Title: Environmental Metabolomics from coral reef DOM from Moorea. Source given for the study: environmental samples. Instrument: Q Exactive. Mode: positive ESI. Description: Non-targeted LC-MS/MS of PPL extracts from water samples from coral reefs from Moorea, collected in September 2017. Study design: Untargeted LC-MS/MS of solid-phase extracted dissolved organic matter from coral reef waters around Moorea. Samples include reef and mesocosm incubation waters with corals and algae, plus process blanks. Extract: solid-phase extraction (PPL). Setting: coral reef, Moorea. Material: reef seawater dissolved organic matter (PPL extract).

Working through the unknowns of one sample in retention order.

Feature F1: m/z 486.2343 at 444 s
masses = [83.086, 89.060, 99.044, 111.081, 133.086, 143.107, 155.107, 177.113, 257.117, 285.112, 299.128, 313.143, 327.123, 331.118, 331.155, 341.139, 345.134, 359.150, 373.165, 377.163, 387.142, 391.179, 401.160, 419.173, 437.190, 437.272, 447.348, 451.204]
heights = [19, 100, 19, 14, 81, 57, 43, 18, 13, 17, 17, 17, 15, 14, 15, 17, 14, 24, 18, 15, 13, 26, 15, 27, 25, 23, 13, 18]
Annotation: Small ions: 155.107 C9H15O2+, 143.107 C8H15O2+, 133.086 C6H13O3+, 111.081 C7H11O+, 99.044 C5H7O2+, 89.060 C4H9O2+, 83.086 C6H11+. Often a marker: 133.086 (polyethylene glycol unit), 89.060 (polyethylene glycol unit); isomers are possible. No formula scored well. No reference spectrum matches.

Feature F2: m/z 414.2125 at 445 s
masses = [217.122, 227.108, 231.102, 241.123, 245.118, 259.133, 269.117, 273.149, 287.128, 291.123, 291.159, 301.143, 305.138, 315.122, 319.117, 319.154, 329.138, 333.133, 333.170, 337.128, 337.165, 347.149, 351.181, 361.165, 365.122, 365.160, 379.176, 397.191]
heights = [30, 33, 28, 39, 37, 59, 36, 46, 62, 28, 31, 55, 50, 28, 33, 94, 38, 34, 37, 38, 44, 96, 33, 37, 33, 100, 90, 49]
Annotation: No formula scored well. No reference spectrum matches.

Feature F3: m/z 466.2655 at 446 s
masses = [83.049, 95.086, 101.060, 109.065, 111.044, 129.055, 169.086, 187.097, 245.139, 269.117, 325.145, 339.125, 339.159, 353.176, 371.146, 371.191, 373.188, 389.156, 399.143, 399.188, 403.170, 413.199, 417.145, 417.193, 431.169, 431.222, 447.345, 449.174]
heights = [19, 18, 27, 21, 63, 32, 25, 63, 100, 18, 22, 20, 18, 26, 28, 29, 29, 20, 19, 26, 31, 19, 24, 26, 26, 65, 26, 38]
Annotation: Small ions: 169.086 C9H13O3+, 129.055 C6H9O3+, 111.044 C6H7O2+, 109.065 C7H9O+, 101.060 C5H9O2+, 95.086 C7H11+, 83.049 C5H7O+. No formula scored well. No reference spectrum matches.

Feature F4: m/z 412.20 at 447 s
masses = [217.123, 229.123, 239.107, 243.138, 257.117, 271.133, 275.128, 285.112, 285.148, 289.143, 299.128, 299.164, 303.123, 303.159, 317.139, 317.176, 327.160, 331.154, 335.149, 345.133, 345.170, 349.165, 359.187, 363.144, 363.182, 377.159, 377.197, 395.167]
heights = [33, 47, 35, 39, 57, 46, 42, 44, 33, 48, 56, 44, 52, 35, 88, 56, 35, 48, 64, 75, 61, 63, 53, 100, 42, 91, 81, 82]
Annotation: No formula scored well. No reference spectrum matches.

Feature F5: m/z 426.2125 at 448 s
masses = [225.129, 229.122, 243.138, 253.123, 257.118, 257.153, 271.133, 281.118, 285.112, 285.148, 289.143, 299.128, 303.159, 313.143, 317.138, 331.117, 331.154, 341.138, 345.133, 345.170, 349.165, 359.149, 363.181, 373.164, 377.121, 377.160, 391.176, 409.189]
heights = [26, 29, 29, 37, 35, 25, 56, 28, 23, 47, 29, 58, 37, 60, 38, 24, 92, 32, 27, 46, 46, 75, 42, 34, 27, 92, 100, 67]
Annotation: No formula scored well. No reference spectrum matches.

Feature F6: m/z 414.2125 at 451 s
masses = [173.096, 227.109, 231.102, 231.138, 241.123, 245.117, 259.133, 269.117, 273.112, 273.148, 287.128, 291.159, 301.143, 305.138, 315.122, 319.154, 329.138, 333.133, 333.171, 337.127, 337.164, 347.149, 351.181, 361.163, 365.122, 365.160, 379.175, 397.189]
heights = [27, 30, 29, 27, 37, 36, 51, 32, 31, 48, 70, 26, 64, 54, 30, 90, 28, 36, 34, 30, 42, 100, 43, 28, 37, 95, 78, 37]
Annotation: No formula scored well. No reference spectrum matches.

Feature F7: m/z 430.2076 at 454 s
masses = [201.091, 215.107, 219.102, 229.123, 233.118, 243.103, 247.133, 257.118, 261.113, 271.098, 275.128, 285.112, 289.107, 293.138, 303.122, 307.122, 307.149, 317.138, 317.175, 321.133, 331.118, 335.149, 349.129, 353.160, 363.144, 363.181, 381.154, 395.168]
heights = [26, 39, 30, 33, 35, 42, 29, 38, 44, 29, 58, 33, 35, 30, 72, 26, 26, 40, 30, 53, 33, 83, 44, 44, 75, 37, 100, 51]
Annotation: No formula scored well. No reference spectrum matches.

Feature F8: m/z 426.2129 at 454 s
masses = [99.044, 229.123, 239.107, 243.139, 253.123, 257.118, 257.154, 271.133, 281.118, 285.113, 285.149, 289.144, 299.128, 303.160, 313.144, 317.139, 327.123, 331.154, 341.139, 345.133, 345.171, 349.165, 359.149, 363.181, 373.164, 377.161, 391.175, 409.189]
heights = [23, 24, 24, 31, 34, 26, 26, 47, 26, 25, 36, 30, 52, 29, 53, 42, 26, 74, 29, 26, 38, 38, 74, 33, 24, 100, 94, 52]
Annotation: Small ions: 99.044 C5H7O2+. No formula scored well. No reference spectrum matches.

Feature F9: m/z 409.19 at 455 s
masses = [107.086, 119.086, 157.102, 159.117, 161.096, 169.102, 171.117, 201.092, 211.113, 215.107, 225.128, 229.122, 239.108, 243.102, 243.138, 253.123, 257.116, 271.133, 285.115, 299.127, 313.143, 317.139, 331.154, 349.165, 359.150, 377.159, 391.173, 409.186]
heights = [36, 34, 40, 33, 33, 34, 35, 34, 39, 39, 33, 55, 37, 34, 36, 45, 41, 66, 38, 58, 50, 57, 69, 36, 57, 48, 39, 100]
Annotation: Reads as calcium adduct ion (CaC17H36NO5Cl+).

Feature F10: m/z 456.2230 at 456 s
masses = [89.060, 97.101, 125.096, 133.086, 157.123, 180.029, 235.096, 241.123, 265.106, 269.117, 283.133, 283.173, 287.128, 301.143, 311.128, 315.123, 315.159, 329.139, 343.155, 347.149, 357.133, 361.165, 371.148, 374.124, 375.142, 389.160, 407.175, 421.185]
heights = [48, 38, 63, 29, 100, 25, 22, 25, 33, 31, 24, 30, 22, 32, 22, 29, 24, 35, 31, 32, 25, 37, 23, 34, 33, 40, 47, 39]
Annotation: Small ions: 157.123 C9H17O2+, 133.086 C6H13O3+, 125.096 C8H13O+, 97.101 C7H13+, 89.060 C4H9O2+. Often a marker: 133.086 (polyethylene glycol unit), 89.060 (polyethylene glycol unit); isomers are possible. No formula scored well. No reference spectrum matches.

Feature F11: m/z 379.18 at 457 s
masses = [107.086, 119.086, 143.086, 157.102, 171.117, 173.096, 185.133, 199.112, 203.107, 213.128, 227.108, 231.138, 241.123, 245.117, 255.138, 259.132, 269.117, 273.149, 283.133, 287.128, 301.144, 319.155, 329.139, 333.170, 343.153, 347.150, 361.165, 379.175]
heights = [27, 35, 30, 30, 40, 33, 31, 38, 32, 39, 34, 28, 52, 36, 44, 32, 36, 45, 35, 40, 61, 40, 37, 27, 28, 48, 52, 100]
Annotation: Reads as calcium adduct ion (CaC16H34NO4Cl+).

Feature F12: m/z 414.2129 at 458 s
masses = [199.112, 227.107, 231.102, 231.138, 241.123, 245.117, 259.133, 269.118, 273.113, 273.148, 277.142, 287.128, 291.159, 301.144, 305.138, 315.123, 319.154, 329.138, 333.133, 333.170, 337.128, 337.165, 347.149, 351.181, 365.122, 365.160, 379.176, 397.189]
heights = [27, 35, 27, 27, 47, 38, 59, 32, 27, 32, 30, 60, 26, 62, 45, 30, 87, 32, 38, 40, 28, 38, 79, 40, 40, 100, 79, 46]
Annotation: No formula scored well. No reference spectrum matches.

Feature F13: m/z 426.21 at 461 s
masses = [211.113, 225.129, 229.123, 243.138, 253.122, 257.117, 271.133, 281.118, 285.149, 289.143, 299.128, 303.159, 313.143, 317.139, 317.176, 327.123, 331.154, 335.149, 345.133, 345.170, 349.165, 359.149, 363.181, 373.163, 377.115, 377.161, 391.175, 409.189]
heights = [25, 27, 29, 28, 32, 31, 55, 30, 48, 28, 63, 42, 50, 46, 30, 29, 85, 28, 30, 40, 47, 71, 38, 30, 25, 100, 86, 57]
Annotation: No formula scored well. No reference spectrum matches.

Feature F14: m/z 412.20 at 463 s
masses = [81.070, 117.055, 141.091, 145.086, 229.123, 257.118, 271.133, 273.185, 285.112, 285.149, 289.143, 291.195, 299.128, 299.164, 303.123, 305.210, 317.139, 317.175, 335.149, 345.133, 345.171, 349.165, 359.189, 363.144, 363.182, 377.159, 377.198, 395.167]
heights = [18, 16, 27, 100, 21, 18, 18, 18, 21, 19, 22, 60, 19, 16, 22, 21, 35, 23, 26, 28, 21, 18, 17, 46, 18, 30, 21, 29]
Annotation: Small ions: 145.086 C7H13O3+, 141.091 C8H13O2+, 117.055 C5H9O3+, 81.070 C6H9+. No formula scored well. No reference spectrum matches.

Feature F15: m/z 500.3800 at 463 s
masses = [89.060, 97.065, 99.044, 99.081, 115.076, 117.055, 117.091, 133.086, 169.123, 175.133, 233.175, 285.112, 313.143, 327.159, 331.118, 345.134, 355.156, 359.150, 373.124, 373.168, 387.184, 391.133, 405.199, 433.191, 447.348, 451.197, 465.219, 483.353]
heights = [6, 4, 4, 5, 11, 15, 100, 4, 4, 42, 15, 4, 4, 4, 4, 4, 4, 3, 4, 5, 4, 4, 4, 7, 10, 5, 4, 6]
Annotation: Small ions: 117.091 C6H13O2+, 117.055 C5H9O3+, 115.076 C6H11O2+, 99.081 C6H11O+, 89.060 C4H9O2+. No formula scored well. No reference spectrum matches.

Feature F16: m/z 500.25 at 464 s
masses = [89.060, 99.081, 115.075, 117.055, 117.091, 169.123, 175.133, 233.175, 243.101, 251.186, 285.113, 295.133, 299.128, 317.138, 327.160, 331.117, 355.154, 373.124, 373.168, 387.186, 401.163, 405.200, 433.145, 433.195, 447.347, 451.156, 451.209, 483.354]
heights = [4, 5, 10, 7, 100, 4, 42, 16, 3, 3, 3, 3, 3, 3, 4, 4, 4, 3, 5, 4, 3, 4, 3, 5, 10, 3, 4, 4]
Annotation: Small ions: 117.091 C6H13O2+, 117.055 C5H9O3+, 115.075 C6H11O2+. No formula scored well. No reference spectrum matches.

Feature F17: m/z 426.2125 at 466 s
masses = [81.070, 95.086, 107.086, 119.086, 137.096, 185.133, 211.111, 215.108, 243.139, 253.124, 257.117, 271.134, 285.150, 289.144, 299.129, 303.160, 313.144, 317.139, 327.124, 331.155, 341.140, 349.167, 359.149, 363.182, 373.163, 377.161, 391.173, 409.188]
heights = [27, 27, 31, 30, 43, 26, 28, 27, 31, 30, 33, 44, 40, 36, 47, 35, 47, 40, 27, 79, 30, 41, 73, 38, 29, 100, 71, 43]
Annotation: Small ions: 137.096 C9H13O+, 119.086 C9H11+, 107.086 C8H11+, 95.086 C7H11+, 81.070 C6H9+. No formula scored well. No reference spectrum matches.

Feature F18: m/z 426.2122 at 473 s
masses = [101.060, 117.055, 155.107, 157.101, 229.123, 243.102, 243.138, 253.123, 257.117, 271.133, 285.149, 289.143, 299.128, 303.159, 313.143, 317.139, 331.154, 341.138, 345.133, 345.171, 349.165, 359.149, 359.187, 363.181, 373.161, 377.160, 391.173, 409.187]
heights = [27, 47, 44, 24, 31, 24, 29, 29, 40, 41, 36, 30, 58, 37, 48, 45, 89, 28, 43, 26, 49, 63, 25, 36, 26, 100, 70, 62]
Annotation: Small ions: 157.101 C12H13+, 155.107 C9H15O2+, 117.055 C5H9O3+, 101.060 C5H9O2+. No formula scored well. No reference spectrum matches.

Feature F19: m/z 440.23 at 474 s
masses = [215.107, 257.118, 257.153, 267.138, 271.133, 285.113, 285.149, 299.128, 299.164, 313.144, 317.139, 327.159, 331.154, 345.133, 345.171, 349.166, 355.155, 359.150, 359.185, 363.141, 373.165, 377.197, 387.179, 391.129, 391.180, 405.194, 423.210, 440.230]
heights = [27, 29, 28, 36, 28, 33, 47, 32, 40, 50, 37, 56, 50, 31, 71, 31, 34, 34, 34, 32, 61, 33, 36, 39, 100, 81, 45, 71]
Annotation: No formula scored well. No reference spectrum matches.
